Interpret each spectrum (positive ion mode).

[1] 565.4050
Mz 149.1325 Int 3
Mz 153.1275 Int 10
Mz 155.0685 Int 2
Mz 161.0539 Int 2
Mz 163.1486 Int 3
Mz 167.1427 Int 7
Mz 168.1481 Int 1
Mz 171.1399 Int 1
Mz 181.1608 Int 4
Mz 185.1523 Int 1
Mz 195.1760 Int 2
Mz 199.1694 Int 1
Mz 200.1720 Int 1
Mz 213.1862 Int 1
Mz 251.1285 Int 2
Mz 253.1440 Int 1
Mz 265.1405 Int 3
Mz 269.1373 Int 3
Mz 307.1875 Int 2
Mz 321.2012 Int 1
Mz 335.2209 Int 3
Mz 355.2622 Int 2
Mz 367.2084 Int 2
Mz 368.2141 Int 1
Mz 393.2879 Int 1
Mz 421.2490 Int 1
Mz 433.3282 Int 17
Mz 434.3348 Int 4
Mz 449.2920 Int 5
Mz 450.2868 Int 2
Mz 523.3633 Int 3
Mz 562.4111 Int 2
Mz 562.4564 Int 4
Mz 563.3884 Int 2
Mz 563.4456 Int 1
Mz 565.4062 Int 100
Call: Ion formula probably C31H58NaO7+. A better scan would help confirm this. Retention time: 5.9 min.

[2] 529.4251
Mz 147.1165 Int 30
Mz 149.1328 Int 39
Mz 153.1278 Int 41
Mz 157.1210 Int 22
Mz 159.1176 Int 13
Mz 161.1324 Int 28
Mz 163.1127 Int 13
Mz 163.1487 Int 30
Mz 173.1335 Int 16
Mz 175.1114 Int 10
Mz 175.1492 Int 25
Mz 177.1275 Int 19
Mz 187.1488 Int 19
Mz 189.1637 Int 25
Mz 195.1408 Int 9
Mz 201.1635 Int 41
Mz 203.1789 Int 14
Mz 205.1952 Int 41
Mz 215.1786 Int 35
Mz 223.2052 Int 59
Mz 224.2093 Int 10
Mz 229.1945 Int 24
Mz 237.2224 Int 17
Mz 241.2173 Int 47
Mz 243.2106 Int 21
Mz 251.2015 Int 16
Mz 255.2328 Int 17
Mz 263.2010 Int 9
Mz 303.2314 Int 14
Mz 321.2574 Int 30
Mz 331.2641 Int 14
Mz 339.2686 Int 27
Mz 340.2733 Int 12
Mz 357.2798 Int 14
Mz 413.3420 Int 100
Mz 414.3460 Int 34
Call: Ion formula probably C34H57O4+. Retention time: 6.3 min.

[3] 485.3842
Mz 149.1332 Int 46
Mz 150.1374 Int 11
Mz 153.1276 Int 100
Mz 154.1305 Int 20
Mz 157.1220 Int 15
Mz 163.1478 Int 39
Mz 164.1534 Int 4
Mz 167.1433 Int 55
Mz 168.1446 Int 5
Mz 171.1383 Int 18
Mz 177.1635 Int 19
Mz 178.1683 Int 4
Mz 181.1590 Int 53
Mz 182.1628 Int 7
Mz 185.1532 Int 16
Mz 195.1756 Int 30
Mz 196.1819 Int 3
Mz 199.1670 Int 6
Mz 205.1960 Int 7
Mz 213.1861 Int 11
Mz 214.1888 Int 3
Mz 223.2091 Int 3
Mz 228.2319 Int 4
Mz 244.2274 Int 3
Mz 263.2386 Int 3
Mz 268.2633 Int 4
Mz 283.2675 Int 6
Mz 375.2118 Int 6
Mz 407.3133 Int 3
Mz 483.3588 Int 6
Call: Ion formula probably C28H53O6+. Retention time: 5.9 min.

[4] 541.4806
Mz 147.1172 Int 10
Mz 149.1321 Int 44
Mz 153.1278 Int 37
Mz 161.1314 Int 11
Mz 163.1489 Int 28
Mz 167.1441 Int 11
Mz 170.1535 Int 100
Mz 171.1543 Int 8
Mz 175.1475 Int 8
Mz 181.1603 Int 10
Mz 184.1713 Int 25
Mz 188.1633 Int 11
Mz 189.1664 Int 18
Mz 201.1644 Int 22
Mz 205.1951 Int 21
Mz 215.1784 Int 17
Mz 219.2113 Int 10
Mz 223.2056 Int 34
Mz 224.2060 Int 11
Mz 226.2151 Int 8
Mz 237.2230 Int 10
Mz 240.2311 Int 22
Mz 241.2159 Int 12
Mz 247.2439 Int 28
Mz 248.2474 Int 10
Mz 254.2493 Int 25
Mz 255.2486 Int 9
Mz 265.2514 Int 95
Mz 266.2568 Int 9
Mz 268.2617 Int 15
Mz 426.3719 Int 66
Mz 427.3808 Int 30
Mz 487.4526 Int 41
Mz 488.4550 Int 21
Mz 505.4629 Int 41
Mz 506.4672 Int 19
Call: Ion formula probably C33H65O5+. A better scan would help confirm this. Retention time: 6.3 min.

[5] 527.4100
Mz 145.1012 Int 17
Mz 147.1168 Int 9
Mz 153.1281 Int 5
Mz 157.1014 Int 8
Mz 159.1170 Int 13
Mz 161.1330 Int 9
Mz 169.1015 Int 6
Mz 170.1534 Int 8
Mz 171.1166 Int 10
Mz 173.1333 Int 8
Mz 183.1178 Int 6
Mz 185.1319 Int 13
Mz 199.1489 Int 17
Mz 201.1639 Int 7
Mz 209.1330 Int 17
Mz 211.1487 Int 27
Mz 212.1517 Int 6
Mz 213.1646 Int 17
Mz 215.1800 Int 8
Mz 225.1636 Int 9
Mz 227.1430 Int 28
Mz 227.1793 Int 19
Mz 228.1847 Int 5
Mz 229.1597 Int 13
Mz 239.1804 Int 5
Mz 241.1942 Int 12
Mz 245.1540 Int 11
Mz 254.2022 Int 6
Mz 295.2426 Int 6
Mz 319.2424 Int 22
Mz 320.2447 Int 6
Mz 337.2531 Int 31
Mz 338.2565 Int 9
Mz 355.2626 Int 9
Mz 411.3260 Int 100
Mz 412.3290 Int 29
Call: Ion formula probably C34H55O4+. Retention time: 6.0 min.

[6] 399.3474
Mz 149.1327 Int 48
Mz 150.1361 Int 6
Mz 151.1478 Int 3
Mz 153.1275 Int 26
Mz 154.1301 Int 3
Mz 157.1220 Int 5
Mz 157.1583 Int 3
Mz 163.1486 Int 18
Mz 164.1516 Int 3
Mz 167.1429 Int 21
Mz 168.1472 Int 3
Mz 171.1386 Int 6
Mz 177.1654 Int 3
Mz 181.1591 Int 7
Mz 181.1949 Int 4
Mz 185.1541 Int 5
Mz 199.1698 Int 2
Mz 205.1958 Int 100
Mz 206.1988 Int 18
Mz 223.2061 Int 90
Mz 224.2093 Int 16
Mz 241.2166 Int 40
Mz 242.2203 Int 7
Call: Composition C24H47O4+; not identified further. Class: Fatty Acyls. Retention time: 6.2 min.

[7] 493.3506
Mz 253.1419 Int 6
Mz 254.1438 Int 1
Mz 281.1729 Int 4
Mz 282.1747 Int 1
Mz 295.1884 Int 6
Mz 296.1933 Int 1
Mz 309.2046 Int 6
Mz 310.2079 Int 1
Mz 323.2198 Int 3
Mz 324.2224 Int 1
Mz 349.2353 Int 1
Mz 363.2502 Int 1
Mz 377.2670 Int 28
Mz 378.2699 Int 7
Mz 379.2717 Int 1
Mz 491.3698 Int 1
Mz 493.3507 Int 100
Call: Ion formula probably C27H50NaO6+. Retention time: 6.1 min.

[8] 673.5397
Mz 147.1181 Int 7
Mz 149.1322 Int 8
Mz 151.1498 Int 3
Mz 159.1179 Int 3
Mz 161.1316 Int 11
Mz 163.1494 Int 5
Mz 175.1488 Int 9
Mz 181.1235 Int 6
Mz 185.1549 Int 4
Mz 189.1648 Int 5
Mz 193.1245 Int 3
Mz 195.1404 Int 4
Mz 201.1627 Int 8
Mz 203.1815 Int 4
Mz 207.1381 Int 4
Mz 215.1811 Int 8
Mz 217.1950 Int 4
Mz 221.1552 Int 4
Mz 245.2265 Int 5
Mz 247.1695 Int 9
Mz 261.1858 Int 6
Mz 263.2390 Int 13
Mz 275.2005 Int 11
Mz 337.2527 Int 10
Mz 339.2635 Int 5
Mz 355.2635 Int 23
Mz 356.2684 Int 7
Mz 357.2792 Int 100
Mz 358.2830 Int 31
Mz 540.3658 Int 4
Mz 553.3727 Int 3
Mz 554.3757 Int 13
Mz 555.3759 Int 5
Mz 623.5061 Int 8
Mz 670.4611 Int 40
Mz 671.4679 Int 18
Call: Ion C42H73O6+, likely [M+H]+ of C42H72O6; structure open. Class: Steroids and steroid derivatives. Retention time: 5.9 min.

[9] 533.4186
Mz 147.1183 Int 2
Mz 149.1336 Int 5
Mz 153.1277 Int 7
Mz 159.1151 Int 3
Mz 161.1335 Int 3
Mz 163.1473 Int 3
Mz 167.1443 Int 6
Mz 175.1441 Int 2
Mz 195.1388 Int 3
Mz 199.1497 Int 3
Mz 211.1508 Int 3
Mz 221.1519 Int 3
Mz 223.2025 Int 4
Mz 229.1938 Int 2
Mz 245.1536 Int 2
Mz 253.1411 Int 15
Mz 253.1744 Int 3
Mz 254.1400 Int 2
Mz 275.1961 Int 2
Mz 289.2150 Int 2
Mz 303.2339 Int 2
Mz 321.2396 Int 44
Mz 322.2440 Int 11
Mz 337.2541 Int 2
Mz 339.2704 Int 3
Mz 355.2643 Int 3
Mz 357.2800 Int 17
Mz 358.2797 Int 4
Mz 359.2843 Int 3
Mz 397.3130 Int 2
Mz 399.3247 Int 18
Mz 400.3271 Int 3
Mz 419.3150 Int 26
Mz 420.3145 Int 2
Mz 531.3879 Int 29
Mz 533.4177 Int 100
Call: Ion formula probably C33H57O5+. A better scan would help confirm this. Retention time: 5.9 min.

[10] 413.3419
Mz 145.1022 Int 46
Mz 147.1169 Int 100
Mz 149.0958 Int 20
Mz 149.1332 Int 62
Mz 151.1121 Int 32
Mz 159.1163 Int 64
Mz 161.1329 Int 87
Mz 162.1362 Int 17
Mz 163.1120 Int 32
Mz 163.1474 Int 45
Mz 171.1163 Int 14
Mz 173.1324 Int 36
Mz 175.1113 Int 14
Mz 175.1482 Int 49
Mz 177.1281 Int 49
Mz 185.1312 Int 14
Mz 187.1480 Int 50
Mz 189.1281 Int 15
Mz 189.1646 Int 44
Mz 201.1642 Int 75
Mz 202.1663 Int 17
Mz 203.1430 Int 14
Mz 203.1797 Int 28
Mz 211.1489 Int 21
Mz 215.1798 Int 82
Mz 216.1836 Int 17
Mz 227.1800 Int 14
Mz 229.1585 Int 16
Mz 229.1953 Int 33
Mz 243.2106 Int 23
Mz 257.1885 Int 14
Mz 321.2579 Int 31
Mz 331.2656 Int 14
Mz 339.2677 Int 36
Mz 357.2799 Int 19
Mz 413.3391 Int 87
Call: Small ions: 161.1329 C12H17+, 159.1163 C12H15+, 147.1169 C11H15+. Ranked ion formulas (unconfirmed): C28H45O2+ 0.67. Retention time: 6.3 min.

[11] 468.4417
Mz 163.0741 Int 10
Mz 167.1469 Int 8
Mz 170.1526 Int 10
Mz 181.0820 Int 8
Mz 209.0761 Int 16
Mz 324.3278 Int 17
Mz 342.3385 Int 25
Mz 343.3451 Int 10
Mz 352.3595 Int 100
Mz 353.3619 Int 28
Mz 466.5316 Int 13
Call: Ion formula probably C29H58NO3+. Retention time: 6.2 min.

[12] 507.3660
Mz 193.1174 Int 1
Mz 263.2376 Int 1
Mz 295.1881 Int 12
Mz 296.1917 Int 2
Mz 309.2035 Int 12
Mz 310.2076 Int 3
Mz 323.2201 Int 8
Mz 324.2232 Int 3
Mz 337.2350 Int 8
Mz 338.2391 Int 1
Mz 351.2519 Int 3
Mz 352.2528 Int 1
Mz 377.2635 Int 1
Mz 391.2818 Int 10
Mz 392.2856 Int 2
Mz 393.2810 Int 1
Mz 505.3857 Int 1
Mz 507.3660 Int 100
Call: Ion C28H52NaO6+, likely [M+Na]+ of C28H52O6; structure open. A better scan would help confirm this. Retention time: 5.9 min.

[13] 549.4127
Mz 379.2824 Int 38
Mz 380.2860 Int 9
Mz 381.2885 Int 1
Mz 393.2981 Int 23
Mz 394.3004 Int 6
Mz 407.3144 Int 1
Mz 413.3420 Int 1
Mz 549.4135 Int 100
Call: Ion formula probably C31H58NaO6+. Retention time: 6.3 min.

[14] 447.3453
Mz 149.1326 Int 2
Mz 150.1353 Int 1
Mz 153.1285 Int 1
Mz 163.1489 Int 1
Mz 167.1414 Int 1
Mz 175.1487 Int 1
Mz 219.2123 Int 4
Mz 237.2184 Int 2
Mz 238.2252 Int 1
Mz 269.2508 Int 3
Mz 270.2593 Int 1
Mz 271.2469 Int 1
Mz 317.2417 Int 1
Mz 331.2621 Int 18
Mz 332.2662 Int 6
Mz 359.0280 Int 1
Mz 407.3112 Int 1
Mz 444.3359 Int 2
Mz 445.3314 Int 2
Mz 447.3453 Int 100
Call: Ion formula probably C28H47O4+. A better scan would help confirm this. Retention time: 6.3 min.

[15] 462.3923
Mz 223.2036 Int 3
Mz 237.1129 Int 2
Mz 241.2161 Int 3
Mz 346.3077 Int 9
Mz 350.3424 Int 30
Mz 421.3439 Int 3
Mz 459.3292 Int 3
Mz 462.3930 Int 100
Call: Ranked ion formulas (unconfirmed): C29H52NO3+ 0.19. Retention time: 6.1 min.

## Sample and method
Mass spectrometer: maXis
Study design: Synthetic mixtures of acyl esters were made by esterification with fatty acids of different chain lengths and analysed by LC-MS/MS to create reference MS/MS spectra. These spectra support reverse metabolomics searches of public data. No biological comparison is designed.
Material: synthetic acyl ester mixture with fatty acid C6:0
Run type: standard
Method: LC-MS/MS, maXis Q-ToF, positive mode
Data set: Synthetic mixtures of acyl esters
MassIVE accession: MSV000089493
